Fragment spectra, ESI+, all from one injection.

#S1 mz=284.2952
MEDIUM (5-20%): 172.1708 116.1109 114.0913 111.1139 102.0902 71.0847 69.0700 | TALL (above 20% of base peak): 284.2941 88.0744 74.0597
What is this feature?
By mass alone: 74.0597 C3H8NO+, 71.0847 C5H11+, 69.0700 C5H9+. RT 3.6 min.

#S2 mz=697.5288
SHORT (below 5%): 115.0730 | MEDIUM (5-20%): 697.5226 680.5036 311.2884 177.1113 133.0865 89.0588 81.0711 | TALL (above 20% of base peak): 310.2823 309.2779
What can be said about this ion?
Ion formula probably C36H69N6O7+. The call may need more than this one scan. RT 3.7 min.
Structure candidates for C36H68N6O7 [M+H]+, most likely first: 0.18 CC(C)CC(N)C(=O)NC(CC(C)C)C(=O)NC(CC(C)C)C(=O)NC(CC(C)C)C(=O)NC(CC(C)C)C(=O)NC(CC(C)C)C(=O)O; 0.82 not listed

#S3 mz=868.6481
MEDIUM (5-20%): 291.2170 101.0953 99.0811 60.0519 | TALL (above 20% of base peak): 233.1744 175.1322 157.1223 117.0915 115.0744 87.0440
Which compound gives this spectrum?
By mass alone: 117.0915 C6H13O2+, 99.0811 C6H11O+, 87.0440 C4H7O2+. RT 3.8 min.

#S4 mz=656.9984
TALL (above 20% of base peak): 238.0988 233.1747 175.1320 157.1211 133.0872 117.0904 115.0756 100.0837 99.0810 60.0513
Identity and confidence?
By mass alone: 115.0756 C6H11O2+, 99.0810 C6H11O+. RT 3.8 min.

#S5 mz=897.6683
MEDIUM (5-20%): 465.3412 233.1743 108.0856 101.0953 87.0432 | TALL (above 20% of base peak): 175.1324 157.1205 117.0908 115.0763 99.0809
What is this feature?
By mass alone: 115.0763 C6H11O2+, 99.0809 C6H11O+, 87.0432 C4H7O2+. RT 3.9 min.

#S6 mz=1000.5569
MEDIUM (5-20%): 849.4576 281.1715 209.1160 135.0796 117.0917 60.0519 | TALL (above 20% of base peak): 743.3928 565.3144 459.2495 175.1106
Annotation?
By mass alone: 117.0917 C6H13O2+. RT 3.9 min.

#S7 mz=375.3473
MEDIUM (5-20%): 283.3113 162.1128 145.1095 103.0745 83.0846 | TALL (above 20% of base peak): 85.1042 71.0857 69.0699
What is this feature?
By mass alone: 162.1128 C7H16NO3+, 83.0846 C6H11+, 71.0857 C5H11+, 69.0699 C5H9+. RT 3.9 min.

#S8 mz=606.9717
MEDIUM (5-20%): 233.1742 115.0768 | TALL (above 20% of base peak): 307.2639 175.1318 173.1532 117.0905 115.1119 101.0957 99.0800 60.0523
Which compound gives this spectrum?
By mass alone: 115.1119 C7H15O+. RT 4.0 min.

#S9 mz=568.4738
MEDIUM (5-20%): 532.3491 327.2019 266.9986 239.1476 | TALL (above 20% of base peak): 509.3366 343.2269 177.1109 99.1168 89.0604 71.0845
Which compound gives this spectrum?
Formula candidates: C32H62N3O5+ 0.20. By mass alone: 99.1168 C7H15+, 89.0604 C4H9O2+, 71.0845 C5H11+. RT 4.1 min.

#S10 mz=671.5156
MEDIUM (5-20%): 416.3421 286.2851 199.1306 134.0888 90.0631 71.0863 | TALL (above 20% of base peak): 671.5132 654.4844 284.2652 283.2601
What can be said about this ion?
Neutral losses: NH3 to 654.4844. By mass alone: 71.0863 C5H11+. RT 4.1 min.

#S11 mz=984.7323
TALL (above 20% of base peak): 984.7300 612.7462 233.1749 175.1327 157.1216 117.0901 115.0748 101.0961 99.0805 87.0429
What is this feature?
By mass alone: 87.0429 C4H7O2+. RT 4.1 min.

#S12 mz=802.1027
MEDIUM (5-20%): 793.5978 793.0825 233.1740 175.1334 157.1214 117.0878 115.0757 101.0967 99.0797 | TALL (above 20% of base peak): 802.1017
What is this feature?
By mass alone: 115.0757 C6H11O2+, 101.0967 C6H13O+. RT 4.2 min.

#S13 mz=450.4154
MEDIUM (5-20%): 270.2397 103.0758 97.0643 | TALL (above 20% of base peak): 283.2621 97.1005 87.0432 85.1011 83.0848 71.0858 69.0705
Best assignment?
Formula candidates: C32H52N+ 0.23. By mass alone: 103.0758 C5H11O2+, 97.1005 C7H13+, 87.0432 C4H7O2+, 85.1011 C6H13+, 83.0848 C6H11+, 71.0858 C5H11+, 69.0705 C5H9+. RT 4.3 min.

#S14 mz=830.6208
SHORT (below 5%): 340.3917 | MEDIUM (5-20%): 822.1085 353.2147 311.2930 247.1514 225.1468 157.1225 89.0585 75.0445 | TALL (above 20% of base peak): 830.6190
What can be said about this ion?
By mass alone: 157.1225 C9H17O2+, 75.0445 C3H7O2+. RT 4.4 min.

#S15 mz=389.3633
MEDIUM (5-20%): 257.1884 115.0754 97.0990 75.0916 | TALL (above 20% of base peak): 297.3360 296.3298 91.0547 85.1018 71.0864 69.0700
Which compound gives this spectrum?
By mass alone: 91.0547 C7H7+, 85.1018 C6H13+, 75.0916 C3H11N2+, 71.0864 C5H11+, 69.0700 C5H9+. RT 4.5 min.

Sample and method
Instrument: 6560 Q-TOF LC/MS
Preparation in this study: Lipid extraction of zebrafish liver; LC-MS/MS on an Agilent 6560 ion mobility Q-TOF, MS2 acquisition of pooled QC samples.
Study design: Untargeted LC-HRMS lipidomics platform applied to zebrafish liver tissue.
Run type: pooled QC
Project: Lipidomics of zebrafish liver tissues
Accession: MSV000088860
